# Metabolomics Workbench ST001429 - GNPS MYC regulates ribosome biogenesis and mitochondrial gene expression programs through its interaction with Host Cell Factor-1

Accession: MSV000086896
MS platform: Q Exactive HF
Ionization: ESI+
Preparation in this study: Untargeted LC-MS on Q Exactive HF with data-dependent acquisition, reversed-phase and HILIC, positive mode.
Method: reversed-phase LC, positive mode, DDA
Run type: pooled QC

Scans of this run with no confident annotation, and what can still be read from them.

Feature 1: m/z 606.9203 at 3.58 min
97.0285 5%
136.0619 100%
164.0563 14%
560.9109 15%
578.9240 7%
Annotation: Small ions: 164.0563 C6H6N5O+, 136.0619 C5H6N5+.

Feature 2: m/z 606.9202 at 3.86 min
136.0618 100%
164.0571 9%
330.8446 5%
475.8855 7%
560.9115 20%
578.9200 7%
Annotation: Small ions: 164.0571 C6H6N5O+, 136.0618 C5H6N5+.

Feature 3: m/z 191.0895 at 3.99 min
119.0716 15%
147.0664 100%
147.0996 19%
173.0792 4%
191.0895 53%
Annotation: Reads as siloxane background ion.

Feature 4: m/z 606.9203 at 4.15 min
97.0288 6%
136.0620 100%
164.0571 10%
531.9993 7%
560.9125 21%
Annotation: Small ions: 164.0571 C6H6N5O+, 136.0620 C5H6N5+, 97.0288 C5H5O2+.

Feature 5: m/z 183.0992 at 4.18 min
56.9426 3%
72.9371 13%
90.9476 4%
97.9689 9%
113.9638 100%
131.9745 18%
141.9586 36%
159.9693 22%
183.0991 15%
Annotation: Reads as inorganic or metal-containing ion.

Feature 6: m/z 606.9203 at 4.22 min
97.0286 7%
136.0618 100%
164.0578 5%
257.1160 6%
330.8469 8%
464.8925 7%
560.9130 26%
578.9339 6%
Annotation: Small ions: 136.0618 C5H6N5+, 97.0286 C5H5O2+.

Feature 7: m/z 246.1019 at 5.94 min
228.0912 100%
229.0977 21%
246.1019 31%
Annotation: Neutral losses: H2O to 228.0912.

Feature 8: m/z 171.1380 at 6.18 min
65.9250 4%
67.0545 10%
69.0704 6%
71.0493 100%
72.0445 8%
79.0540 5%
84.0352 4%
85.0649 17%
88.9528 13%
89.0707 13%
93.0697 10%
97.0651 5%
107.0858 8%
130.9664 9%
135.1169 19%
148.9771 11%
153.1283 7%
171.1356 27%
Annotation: Likely the lipid FA 10:1 (C10H18O2, [M+H]+).
Peak formulas, by exact mass: 153.1283: C10H17O+ | 135.1169: C10H15+ | 107.0858: C8H11+ | 97.0651: C6H9O+ | 93.0697: C7H9+ | 85.0649: C5H9O+ | 79.0540: C6H7+ | 71.0493: C4H7O+ | 69.0704: C5H9+ | 67.0545: C5H7+

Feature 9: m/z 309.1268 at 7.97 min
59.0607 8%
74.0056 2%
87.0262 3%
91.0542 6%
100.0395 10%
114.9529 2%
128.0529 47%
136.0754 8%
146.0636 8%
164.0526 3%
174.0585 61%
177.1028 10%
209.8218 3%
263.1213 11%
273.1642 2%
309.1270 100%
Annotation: [M+H]+ of C15H20N2O3S, probably benzylpenilloic acid, CC1(C)SC(CNC(=O)Cc2ccccc2)NC1C(=O)O. Likely class: Carboxylic acids and derivatives.
Peak formulas, by exact mass: 309.1270: C15H21N2O3S+ (precursor) | 263.1213: C14H19N2OS+ | 177.1028: C10H13N2O+ | 174.0585: C7H12NO2S+ (*CC1NC(C(=O)O)C(C)(C)S1) | 164.0526: C9H10NS+ | 146.0636: C6H12NOS+ | 136.0754: C8H10NO+ (*NC(=O)Cc1ccccc1) | 128.0529: C6H10NS+ | 100.0395: C4H6NO2+ | 91.0542: C7H7+ benzyl/tropylium | 87.0262: C4H7S+ | 59.0607: C2H7N2+
Structure candidates for C15H20N2O3S [M+H]+, most likely first: benzylpenilloic acid, CC1(C)SC(CNC(=O)Cc2ccccc2)NC1C(=O)O (0.77) | none of these (0.23)

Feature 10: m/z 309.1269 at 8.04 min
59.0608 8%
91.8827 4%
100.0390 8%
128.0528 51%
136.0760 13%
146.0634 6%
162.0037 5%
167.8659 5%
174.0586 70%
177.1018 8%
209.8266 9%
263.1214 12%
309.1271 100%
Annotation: [M+H]+ of C15H20N2O3S, probably benzylpenilloic acid, CC1(C)SC(CNC(=O)Cc2ccccc2)NC1C(=O)O. Likely class: Carboxylic acids and derivatives.
Peak formulas, by exact mass: 309.1271: C15H21N2O3S+ (precursor) | 263.1214: C14H19N2OS+ | 177.1018: C10H13N2O+ | 174.0586: C7H12NO2S+ (*CC1NC(C(=O)O)C(C)(C)S1) | 146.0634: C6H12NOS+ | 136.0760: C8H10NO+ (*NC(=O)Cc1ccccc1) | 128.0528: C6H10NS+ | 100.0390: C4H6NO2+ | 59.0608: C2H7N2+
Structure candidates for C15H20N2O3S [M+H]+, most likely first: benzylpenilloic acid, CC1(C)SC(CNC(=O)Cc2ccccc2)NC1C(=O)O (0.75) | none of these (0.25)

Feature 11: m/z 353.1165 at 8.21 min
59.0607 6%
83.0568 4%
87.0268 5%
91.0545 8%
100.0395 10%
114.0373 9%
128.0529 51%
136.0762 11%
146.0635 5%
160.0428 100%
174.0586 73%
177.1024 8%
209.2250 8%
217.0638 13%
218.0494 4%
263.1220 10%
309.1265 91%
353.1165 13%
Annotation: Tentatively Benzylpenicilloic acid, CC1(C)SC(C(NC(=O)Cc2ccccc2)C(=O)O)NC1C(=O)O (C16H20N2O5S, [M+H]+). Likely class: Carboxylic acids and derivatives.
Peak formulas, by exact mass: 353.1165: C16H21N2O5S+ (precursor) | 309.1265: C15H21N2O3S+ | 263.1220: C14H19N2OS+ | 217.0638: C8H13N2O3S+ | 177.1024: C10H13N2O+ | 174.0586: C7H12NO2S+ | 160.0428: C6H10NO2S+ | 146.0635: C6H12NOS+ | 136.0762: C8H10NO+ | 128.0529: C6H10NS+ | 114.0373: C5H8NS+ | 100.0395: C4H6NO2+ | 91.0545: C7H7+ | 87.0268: C4H7S+ | 59.0607: C2H7N2+
Structure candidates for C16H20N2O5S [M+H]+, most likely first: Benzylpenicilloic acid, CC1(C)SC(C(NC(=O)Cc2ccccc2)C(=O)O)NC1C(=O)O (0.70) | CC1(C)C(C(=O)O)N2C(=O)C(NC(=O)Cc3ccccc3)C2[SH]1O (0.07) | none of these (0.23)

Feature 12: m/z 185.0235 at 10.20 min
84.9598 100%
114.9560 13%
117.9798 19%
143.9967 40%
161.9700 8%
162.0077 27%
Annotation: Likely calcium adduct ion: CaC5H9N2O3+.

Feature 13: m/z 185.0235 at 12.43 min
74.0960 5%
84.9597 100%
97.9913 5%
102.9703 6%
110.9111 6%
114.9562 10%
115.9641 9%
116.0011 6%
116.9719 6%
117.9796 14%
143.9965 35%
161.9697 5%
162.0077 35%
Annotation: Likely calcium adduct ion: CaC5H9N2O3+.

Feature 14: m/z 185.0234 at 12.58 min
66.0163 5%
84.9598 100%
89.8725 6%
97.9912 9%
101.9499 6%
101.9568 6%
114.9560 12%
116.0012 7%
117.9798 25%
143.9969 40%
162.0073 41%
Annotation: Likely calcium adduct ion: CaC5H9N2O3+.

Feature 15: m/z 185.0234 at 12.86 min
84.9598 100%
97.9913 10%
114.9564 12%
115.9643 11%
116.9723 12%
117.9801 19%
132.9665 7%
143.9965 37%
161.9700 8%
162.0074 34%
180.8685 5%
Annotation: Reads as inorganic or metal-containing ion.

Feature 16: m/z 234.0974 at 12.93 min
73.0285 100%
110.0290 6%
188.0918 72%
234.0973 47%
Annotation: Likely formula C9H15NO6 ([M+H]+, ion C9H16NO6+).
Peak formulas, by exact mass: 234.0973: C9H16NO6+ (precursor) | 188.0918: C8H14NO4+ | 73.0285: C3H5O2+
Structure candidates for C9H15NO6 [M+H]+, most likely first: 2-[bis(2-formyloxyethyl)amino]ethyl formate, O=COCCN(CCOC=O)CCOC=O (0.28) | 3-[bis(2-formyloxyethyl)amino]propanoic acid, O=COCCN(CCOC=O)CCC(=O)O (0.04) | none of these (0.68)

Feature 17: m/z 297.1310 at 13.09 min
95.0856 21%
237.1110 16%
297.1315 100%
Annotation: Likely formula C13H22O6 ([M+Na]+, ion C13H22NaO6+). A better scan would help confirm this.
Peak formulas, by exact mass: 297.1315: C13H22NaO6+ (precursor) | 95.0856: C7H11+
Structure candidates for C13H22O6 [M+Na]+, most likely first: 4,7-diacetyloxyheptyl acetate, CC(=O)OCCCC(CCCOC(C)=O)OC(C)=O (0.27) | none of these (0.73)

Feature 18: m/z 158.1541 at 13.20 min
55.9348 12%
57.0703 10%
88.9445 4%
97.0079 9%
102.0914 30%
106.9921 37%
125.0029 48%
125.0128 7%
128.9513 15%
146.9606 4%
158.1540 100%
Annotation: Likely formula C9H19NO ([M+H]+, ion C9H20NO+).

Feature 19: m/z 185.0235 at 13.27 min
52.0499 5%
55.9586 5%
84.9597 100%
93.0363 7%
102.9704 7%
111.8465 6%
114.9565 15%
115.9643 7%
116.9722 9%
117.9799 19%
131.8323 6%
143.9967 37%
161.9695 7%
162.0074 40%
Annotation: Likely calcium adduct ion: CaC5H9N2O3+.
